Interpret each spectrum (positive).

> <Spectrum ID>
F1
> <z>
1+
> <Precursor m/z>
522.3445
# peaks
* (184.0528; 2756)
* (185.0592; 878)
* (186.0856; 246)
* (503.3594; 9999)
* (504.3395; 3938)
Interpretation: Tentative composition C26H51NO7P+. What was isolated is the M+2 isotope of that ion. RT = 6.8 min

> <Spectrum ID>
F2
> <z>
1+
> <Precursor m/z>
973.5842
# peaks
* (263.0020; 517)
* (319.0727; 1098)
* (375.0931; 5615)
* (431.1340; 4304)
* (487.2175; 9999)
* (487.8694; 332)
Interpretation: Tentative composition C58H87O8P2+. A better scan would help confirm this. RT = 6.0 min.
Possible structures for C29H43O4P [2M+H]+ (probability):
  CC(C)(C)c1cc2c(c(C(C)(C)C)c1)OP(=O)(O)Oc1c(cc(C(C)(C)C)cc1C(C)(C)C)C2 30%
  other 70%
Peaks:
  263.0020: C12H9O3P2+
  319.0727: C16H16O5P+

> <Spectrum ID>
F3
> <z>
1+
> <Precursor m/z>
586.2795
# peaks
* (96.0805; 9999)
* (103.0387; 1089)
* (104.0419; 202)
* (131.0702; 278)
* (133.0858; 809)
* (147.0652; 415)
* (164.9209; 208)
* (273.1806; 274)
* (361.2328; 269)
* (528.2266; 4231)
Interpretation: Small ions: 133.0858 C6H13O3+, 103.0387 C4H7O3+, 96.0805 C6H10N+. No formula scored well. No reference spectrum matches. RT = 7.3 min

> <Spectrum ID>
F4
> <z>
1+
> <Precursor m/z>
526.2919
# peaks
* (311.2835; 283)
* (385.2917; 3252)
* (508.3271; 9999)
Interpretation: Ion formula C27H45NO7P+; adduct and structure open. A better scan would help confirm this. Much of the strong signal is not assigned to this ion. RT = 6.7 min

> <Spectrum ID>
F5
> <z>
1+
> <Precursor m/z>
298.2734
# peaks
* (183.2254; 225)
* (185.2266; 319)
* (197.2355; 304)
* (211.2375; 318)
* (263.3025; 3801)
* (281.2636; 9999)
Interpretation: Ion formula C18H36NO2+; adduct and structure open. Much of the strong signal is not assigned to this ion. RT = 6.4 min

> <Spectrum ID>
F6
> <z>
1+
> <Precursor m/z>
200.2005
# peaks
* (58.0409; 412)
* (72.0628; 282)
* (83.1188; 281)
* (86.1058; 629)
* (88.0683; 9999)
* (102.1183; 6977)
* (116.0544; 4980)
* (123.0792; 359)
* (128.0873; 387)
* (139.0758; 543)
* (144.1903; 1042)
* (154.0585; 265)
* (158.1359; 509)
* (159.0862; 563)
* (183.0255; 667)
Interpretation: Tentative composition C12H26NO+. Much of the strong signal is not assigned to this ion. RT = 6.1 min

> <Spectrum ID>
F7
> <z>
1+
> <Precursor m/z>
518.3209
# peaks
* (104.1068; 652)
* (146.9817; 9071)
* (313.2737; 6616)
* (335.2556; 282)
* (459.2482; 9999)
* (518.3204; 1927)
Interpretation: A weak lead: LPC 16:0, C24H50NO7P, [M+Na]+. RT = 7.2 min.
Peaks:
  104.1068: C5H14NO+
  146.9817: C2H5NaO4P+
  313.2737: C19H37O3+
  459.2482: C21H41NaO7P+ (loss of C3H9N)
  518.3204: C24H50NNaO7P+ (precursor)

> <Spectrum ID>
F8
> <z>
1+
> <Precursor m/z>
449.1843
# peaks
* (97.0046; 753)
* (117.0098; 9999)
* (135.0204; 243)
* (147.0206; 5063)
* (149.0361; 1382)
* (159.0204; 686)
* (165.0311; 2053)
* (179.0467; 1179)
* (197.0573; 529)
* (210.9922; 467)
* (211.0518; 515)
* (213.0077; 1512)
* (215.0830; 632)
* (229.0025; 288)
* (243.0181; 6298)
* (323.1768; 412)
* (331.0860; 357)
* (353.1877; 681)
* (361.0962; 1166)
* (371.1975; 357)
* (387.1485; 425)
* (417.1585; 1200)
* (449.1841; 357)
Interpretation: Tentative composition C20H35O7P2+. RT = 6.3 min.
Peaks:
  97.0046: CH6O3P+
  147.0206: C5H8O3P+
  149.0361: C5H10O3P+
  159.0204: C6H8O3P+
  165.0311: C5H10O4P+
  179.0467: C6H12O4P+
  210.9922: C5H9O5P2+
  211.0518: C10H12O3P+
  213.0077: C5H11O5P2+
  215.0830: C10H16O3P+
  243.0181: C6H13O6P2+
  323.1768: C18H28O3P+
  353.1877: C19H30O4P+ (loss of CH5O3P)
  361.0962: C15H23O6P2+ (loss of C5H12O)
  387.1485: C18H29O5P2+ (loss of C2H6O2)
  417.1585: C19H31O6P2+ (loss of CH4O)
  449.1841: C20H35O7P2+ (precursor)

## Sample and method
Organism: Homo sapiens
Method: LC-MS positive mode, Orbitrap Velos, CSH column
Material: plasma
Extract: modified Folch chloroform/methanol
Data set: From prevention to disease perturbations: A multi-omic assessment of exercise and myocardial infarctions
